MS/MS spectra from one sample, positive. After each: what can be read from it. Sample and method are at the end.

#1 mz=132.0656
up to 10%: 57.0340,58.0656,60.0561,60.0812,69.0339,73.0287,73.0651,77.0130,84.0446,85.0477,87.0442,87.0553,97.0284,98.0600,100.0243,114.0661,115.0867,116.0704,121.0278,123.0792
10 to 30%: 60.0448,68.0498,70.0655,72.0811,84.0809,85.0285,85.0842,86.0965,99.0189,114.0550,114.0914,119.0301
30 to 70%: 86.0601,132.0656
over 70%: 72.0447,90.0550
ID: C5H10NO3+; most likely C5H9NO3 as [M+H]+. No structure assigned. (p = 0.71). Eluted at 0.3 min.
Fragment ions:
132.0656 = C5H10NO3+ (precursor)
114.0550 = C5H8NO2+ loss of H2O
97.0284 = C5H5O2+ loss of H2O + NH3
90.0550 = C3H8NO2+ loss of C2H2O
87.0442 = C4H7O2+ loss of CH3NO
86.0601 = C4H8NO+ loss of CH2O2
85.0285 = C4H5O2+ loss of CH5NO
84.0446 = C4H6NO+ loss of CH4O2
73.0651 = C4H9O+ loss of CHNO2
73.0287 = C3H5O2+ loss of C2H5NO
72.0447 = C3H6NO+ loss of C2H4O2
70.0655 = C4H8N+ loss of CH2O3
69.0339 = C4H5O+ loss of CH5NO2
68.0498 = C4H6N+ loss of CH2O2 + H2O
60.0812 = C3H10N+ loss of C2O3
60.0448 = C2H6NO+ loss of C3H4O2
58.0656 = C3H8N+ loss of C2H2O3
Chance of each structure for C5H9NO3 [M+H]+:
N-Acetyl-beta-alanine, CC(=O)NCCC(=O)O, p=0.20
N-acetylalanine, CC(=O)NC(C)C(=O)O, p=0.04
none of these, p=0.76

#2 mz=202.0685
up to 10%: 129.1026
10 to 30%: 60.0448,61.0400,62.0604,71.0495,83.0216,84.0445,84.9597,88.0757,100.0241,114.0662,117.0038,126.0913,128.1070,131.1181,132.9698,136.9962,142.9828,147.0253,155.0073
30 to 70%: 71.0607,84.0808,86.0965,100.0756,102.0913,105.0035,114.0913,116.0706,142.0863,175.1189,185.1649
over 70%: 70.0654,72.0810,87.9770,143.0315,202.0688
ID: C6H13NNaO5+; most likely C6H13NO5 as [M+Na]+. No structure assigned. Likely class: Organooxygen compounds. A better scan would help confirm this. (p = 0.92). Eluted at 0.3 min.
Fragment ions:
202.0688 = C6H13NNaO5+ (precursor)
143.0315 = C4H8NaO4+ loss of C2H5NO
116.0706 = C5H10NO2+ loss of CH3NaO3
100.0756 = C5H10NO+
88.0757 = C4H10NO+
84.0808 = C5H10N+
84.0445 = C4H6NO+
72.0810 = C4H10N+
71.0495 = C4H7O+
70.0654 = C4H8N+
62.0604 = C2H8NO+
60.0448 = C2H6NO+

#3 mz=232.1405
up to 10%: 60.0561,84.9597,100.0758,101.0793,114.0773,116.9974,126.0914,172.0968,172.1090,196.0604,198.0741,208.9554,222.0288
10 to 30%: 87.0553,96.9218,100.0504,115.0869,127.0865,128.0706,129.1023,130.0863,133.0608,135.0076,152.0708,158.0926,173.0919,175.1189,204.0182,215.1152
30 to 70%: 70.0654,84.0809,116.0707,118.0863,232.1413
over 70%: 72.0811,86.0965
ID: C8H18N5O3+; most likely C8H17N5O3 as [M+H]+. No structure assigned. (p = 0.86). Eluted at 0.3 min.
Fragment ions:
232.1413 = C8H18N5O3+ (precursor)
175.1189 = C6H15N4O2+ loss of C2H3NO
173.0919 = C7H13N2O3+ loss of CH5N3
172.1090 = C7H14N3O2+ loss of CH4N2O
158.0926 = C6H12N3O2+ loss of C2H6N2O
133.0608 = C4H9N2O3+ loss of C4H9N3
130.0863 = C6H12NO2+
129.1023 = C6H13N2O+
128.0706 = C6H10NO2+
127.0865 = C6H11N2O+
118.0863 = C5H12NO2+
116.0707 = C5H10NO2+
115.0869 = C5H11N2O+
100.0758 = C5H10NO+
100.0504 = C3H6N3O+
87.0553 = C3H7N2O+
86.0965 = C5H12N+
84.0809 = C5H10N+
72.0811 = C4H10N+
70.0654 = C4H8N+
Chance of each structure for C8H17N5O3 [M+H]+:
Gly-Arg, N=C(N)NCCCC(NC(=O)CN)C(=O)O, p=0.33
Arginylglycine, N=C(N)NCCCC(N)C(=O)NCC(=O)O, p=0.07
none of these, p=0.60

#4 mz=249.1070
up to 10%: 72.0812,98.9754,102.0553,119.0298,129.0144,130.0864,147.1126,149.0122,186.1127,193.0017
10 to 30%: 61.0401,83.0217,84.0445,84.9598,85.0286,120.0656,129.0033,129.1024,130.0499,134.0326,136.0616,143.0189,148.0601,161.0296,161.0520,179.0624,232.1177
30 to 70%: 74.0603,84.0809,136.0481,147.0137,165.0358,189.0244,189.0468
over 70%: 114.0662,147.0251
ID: Losses from the precursor: C5H7NO3 to 120.0656. Low-mass fragments fit 147.1126 C6H15N2O2+, 130.0864 C6H12NO2+, 130.0499 C5H8NO3+, 129.1024 C6H13N2O+, 120.0656 C4H10NO3+, 114.0662 C4H8N3O+, 102.0553 C4H8NO2+, 85.0286 C4H5O2+, 84.0809 C5H10N+, 84.0445 C4H6NO+, 74.0603 C3H8NO+, 72.0812 C4H10N+. Commonly read as 84.0809 (lysine or pipecolate immonium), 84.0445 (glutamate or glutamine fragment), though other structures fit. Eluted at 0.3 min.

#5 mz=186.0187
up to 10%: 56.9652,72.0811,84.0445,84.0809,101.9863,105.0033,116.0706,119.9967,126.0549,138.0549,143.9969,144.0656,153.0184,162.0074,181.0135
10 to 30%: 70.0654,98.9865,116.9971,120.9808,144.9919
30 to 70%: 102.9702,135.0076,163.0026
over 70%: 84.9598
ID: No annotation. Eluted at 0.3 min.

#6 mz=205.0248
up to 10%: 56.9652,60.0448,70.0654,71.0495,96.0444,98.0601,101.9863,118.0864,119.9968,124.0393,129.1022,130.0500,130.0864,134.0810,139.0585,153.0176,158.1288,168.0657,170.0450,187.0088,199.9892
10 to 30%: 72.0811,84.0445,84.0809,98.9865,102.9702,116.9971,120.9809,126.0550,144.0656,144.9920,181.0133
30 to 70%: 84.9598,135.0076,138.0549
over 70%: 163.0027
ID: Likely calcium adduct ion: CaC3H9N4O4+. (p = 0.82). Eluted at 0.3 min.

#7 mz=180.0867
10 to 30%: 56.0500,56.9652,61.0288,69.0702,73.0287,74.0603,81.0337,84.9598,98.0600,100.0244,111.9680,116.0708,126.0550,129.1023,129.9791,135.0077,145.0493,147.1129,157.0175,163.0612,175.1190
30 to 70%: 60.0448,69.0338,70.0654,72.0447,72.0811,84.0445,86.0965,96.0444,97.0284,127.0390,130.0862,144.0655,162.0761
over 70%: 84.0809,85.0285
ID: [M+H]+ of C6H13NO5; probably Glucosamine, NC1C(O)OC(CO)C(O)C1O or a near isomer. (p = 0.82). Eluted at 0.3 min.
Fragment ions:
162.0761 = C6H12NO4+ loss of H2O
145.0493 = C6H9O4+ loss of H2O + NH3
144.0655 = C6H10NO3+ loss of 2 H2O
127.0390 = C6H7O3+ loss of 2 H2O + NH3
126.0550 = C6H8NO2+ loss of 3 H2O
116.0708 = C5H10NO2+ loss of CH2O2 + H2O
98.0600 = C5H8NO+ loss of CH6O4
97.0284 = C5H5O2+ loss of CH9NO3
96.0444 = C5H6NO+ loss of CH8O4
85.0285 = C4H5O2+ loss of C2H9NO3
84.0809 = C5H10N+ loss of CH4O5
84.0445 = C4H6NO+ loss of C2H8O4
81.0337 = C5H5O+ loss of CH9NO4
74.0603 = C3H8NO+
73.0287 = C3H5O2+
72.0811 = C4H10N+
72.0447 = C3H6NO+
70.0654 = C4H8N+
69.0702 = C5H9+
69.0338 = C4H5O+
61.0288 = C2H5O2+
60.0448 = C2H6NO+
56.0500 = C3H6N+
Chance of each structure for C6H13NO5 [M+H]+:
Glucosamine, NC1C(O)OC(CO)C(O)C1O, p=0.48
2-amino-6-(hydroxymethyl)oxane-3,4,5-triol, NC1OC(CO)C(O)C(O)C1O, p=0.15
3-amino-3-deoxy-glucopyranose, NC1C(O)C(O)OC(CO)C1O, p=0.14
2-amino-5-[(1R)-1,2-dihydroxyethyl]oxolane-3,4-diol, NC1OC(C(O)CO)C(O)C1O, p=0.03
none of these, p=0.20

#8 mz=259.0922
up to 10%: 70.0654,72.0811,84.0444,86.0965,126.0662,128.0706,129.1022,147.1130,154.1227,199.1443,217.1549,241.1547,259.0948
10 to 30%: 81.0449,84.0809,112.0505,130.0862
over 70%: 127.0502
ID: Tentatively 5-Methyluridine, Cc1cn(C2OC(CO)C(O)C2O)c(=O)[nH]c1=O or a related isomer (C10H14N2O6, [M+H]+). (p = 0.66). Eluted at 0.3 min.
Fragment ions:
259.0948 = C10H15N2O6+ (precursor)
130.0862 = C6H12NO2+
129.1022 = C6H13N2O+
127.0502 = C5H7N2O2+
86.0965 = C5H12N+
84.0809 = C5H10N+
81.0449 = C4H5N2+
70.0654 = C4H8N+
Chance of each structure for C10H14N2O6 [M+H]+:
5-Methyluridine, Cc1cn(C2OC(CO)C(O)C2O)c(=O)[nH]c1=O, p=0.44
none of these, p=0.56

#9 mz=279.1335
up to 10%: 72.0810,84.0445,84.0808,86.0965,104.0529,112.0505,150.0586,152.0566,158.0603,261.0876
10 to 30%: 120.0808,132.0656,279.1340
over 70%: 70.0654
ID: Tentatively prolyltyrosine, O=C(O)C(Cc1ccc(O)cc1)NC(=O)C1CCCN1 or a related isomer (C14H18N2O4, [M+H]+). (p = 0.65). Eluted at 0.5 min.
Fragment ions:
279.1340 = C14H19N2O4+ (precursor)
132.0656 = C5H10NO3+
120.0808 = C8H10N+
86.0965 = C5H12N+
84.0808 = C5H10N+
70.0654 = C4H8N+
Chance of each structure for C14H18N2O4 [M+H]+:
prolyltyrosine, O=C(O)C(Cc1ccc(O)cc1)NC(=O)C1CCCN1, p=0.65
none of these, p=0.35

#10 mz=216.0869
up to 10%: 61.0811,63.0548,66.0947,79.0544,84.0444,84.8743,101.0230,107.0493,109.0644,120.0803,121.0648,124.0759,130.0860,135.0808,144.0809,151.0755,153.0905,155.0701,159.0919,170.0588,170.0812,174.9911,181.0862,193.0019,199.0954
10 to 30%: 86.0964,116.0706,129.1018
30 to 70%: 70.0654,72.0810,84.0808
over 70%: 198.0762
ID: Likely Succinyl-L-proline, O=C(O)CCC(=O)N1CCCC1C(=O)O (C9H13NO5, [M+H]+). (p = 0.72). Eluted at 0.6 min.
Fragment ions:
198.0762 = C9H12NO4+ loss of H2O
170.0812 = C8H12NO3+ loss of CH2O2
155.0701 = C8H11O3+ loss of CH3NO2
130.0860 = C6H12NO2+ loss of C3H2O3
124.0759 = C7H10NO+ loss of C2H4O4
121.0648 = C8H9O+ loss of CH5NO4
120.0803 = C8H10N+ loss of CH4O5
116.0706 = C5H10NO2+
109.0644 = C7H9O+
107.0493 = C7H7O+
101.0230 = C4H5O3+
86.0964 = C5H12N+
84.0808 = C5H10N+
84.0444 = C4H6NO+
72.0810 = C4H10N+
70.0654 = C4H8N+ pyrrolinium (proline/pyrrolidine immonium)
Chance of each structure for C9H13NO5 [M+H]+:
Succinyl-L-proline, O=C(O)CCC(=O)N1CCCC1C(=O)O, p=0.72
none of these, p=0.28

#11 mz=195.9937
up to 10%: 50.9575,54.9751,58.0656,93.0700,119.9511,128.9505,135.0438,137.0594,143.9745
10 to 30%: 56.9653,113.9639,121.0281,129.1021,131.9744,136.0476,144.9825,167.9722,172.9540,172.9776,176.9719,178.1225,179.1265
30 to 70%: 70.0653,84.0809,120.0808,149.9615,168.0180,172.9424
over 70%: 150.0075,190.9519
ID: Unassigned. Eluted at 0.9 min.

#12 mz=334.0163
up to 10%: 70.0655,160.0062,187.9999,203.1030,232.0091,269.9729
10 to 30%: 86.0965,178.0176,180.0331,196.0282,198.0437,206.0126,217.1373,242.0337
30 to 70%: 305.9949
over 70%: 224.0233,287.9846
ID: Low-mass fragments fit 86.0965 C5H12N+, 70.0655 C4H8N+. Eluted at 1.1 min.

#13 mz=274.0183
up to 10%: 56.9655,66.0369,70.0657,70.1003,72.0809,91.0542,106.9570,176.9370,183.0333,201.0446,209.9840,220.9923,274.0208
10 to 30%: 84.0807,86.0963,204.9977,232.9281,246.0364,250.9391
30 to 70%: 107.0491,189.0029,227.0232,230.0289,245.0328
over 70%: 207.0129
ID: Losses from the precursor: CO2 to 230.0289. Low-mass fragments fit 72.0809 C4H10N+, 70.0657 C4H8N+. Eluted at 1.3 min.

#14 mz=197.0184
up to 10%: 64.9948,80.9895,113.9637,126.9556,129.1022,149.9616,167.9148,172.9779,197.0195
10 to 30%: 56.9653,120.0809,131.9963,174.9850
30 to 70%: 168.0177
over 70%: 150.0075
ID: No confident match or formula. Eluted at 1.4 min.

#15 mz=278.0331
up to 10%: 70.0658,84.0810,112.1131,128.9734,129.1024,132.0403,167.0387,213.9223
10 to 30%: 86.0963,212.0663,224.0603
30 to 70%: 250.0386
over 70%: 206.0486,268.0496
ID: Losses from the precursor: CO to 250.0386. Low-mass fragments fit 84.0810 C5H10N+, 70.0658 C4H8N+. Eluted at 1.8 min.

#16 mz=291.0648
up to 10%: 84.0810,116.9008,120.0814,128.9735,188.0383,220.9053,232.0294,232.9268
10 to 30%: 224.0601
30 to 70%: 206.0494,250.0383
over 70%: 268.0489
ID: Low-mass fragments fit 120.0814 C8H10N+, 84.0810 C5H10N+. Eluted at 1.8 min.

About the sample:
Organism: Rattus norvegicus
Instrument: maXis
Study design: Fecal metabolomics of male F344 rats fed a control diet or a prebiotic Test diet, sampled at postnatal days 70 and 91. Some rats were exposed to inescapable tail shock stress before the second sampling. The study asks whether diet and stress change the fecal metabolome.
Sample: material: feces; method: C18 reverse-phase LC-MS/MS, positive polarity
Project: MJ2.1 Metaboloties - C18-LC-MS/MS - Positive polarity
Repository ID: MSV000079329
